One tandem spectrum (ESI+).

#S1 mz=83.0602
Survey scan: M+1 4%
+++ >30% at m/z 42.0338 [C2H4N+ loss of C2H3N].
++ 10-30% at m/z 83.0602 [precursor].
ID: Composition C4H7N2+; not identified further. This scan alone may not settle the call. RT = 1.1 min CE 50.

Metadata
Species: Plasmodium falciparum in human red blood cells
MS platform: Thermo Orbitrap Exploris 240
Sample: time: 8 h; strain: PfD7-GFP; treatment: vehicle (DMSO); material: red blood cells; health: infected; chromatography: HILIC; Atlantis Premier BEH Z-HILIC (100 x 2.1mm, 1.7um)
Data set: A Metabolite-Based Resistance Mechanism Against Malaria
